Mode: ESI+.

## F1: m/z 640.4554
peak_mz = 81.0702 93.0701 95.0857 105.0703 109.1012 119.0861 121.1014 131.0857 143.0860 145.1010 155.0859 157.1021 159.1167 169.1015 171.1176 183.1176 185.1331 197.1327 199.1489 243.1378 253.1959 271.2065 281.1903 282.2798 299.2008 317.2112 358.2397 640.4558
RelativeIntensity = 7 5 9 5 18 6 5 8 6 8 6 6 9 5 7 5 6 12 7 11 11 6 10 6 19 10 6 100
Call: By mass alone: 171.1176 C13H15+, 169.1015 C13H13+, 159.1167 C12H15+, 155.0859 C12H11+, 143.0860 C11H11+, 121.1014 C9H13+, 119.0861 C9H11+, 109.1012 C8H13+, 105.0703 C8H9+, 95.0857 C7H11+, 93.0701 C7H9+, 81.0702 C6H9+. Ranked ion formulas (unconfirmed): C32H67NO9P+ (score 0.19, explains 100%). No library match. RT 12.2 min.

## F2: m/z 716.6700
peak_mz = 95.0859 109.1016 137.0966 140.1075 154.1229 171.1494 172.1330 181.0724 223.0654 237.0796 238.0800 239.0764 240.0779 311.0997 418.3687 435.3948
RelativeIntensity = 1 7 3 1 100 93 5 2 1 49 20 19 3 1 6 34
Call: By mass alone: 171.1494 C9H19N2O+, 154.1229 C9H16NO+, 109.1016 C8H13+. Formula: undetermined. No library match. RT 12.9 min.

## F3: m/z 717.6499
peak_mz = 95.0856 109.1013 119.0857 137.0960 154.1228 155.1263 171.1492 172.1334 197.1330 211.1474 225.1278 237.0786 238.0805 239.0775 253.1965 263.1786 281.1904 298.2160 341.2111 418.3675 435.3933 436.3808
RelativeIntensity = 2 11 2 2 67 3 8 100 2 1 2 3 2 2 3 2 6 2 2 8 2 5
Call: By mass alone: 172.1334 C9H18NO2+, 171.1492 C9H19N2O+, 154.1228 C9H16NO+, 109.1013 C8H13+. Ranked ion formulas (unconfirmed): C45H85N2O4+ (score 0.32, explains 78%). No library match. RT 12.9 min.

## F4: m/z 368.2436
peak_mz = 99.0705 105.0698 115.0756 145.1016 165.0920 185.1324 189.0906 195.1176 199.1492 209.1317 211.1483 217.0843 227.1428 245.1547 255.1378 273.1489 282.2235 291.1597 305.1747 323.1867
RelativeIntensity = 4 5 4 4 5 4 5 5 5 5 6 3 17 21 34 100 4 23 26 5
assignment = - [C8H9+] - - [C10H13O2+] [C14H17+] [C12H13O2+] [C15H15+] [C15H19+] - - - - - [C17H19O2+] [C17H21O3+] - [C17H23O4+] [C18H25O4+] [C18H27O5+]
Call: C20H34NO5+; most likely C20H30O5 as [M+NH4]+. No structure assigned. RT 14.1 min.

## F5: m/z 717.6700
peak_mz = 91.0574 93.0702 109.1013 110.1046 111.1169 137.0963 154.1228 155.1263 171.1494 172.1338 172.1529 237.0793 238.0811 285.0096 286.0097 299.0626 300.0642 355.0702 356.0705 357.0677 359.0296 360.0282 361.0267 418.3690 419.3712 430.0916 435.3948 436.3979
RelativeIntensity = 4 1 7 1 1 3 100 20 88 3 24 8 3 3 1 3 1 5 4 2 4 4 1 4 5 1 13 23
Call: By mass alone: 171.1494 C9H19N2O+, 154.1228 C9H16NO+, 109.1013 C8H13+. Formula: undetermined. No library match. RT 12.5 min.

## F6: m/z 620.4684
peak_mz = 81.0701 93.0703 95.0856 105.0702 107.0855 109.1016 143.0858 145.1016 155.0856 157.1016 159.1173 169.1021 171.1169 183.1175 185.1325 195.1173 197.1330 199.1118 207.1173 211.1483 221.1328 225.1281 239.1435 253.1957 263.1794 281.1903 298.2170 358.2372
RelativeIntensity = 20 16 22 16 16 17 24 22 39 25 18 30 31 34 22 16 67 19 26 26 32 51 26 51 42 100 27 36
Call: Ranked ion formulas (unconfirmed): C40H62NO4+ (score 0.78, explains 95%). Assuming C40H62NO4+: peaks explained: 358.2372 C22H32NO3+, 298.2170 C20H28NO+, 281.1903 C20H25O+, 263.1794 C20H23+, 253.1957 C19H25+, 239.1435 C17H19O+, 225.1281 C16H17O+, 221.1328 C17H17+, 211.1483 C16H19+, 207.1173 C16H15+, 199.1118 C14H15O+, 197.1330 C15H17+, 195.1173 C15H15+, 185.1325 C14H17+, 183.1175 C14H15+, 171.1169 C13H15+, 169.1021 C13H13+, 159.1173 C12H15+, 157.1016 C12H13+, 155.0856 C12H11+, 143.0858 C11H11+, 109.1016 C8H13+, 107.0855 C8H11+, 105.0702 C8H9+, 95.0856 C7H11+, 93.0703 C7H9+, 81.0701 C6H9+. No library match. RT 12.5 min.

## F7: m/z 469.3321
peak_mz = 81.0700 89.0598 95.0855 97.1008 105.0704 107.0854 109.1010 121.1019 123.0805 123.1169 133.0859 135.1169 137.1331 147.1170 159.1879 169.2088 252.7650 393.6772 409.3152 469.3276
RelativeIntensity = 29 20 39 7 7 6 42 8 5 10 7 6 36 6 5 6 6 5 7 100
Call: By mass alone: 147.1170 C11H15+, 137.1331 C10H17+, 135.1169 C10H15+, 133.0859 C6H13O3+, 123.1169 C9H15+, 123.0805 C8H11O+, 121.1019 C9H13+, 109.1010 C8H13+, 107.0854 C8H11+, 105.0704 C8H9+, 97.1008 C7H13+, 95.0855 C7H11+, 89.0598 C4H9O2+, 81.0700 C6H9+. Formula: undetermined. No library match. RT 11.8 min.

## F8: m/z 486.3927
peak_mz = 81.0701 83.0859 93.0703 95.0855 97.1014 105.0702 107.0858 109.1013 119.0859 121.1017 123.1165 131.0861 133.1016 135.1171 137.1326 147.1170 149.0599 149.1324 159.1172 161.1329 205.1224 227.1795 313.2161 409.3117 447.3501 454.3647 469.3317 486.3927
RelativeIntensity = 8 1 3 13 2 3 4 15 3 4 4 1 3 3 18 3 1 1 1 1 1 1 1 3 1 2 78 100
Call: Ion formula probably C29H53NNaO3+. Another ion of the same compound would help confirm this. RT 11.8 min.

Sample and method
Source given for the study: environmental samples
Mass spectrometer: Q Exactive
Preparation in this study: Water samples extracted by solid-phase extraction (PPL), analyzed by LC-MS/MS on a Q Exactive, positive-mode data-dependent acquisition.
Study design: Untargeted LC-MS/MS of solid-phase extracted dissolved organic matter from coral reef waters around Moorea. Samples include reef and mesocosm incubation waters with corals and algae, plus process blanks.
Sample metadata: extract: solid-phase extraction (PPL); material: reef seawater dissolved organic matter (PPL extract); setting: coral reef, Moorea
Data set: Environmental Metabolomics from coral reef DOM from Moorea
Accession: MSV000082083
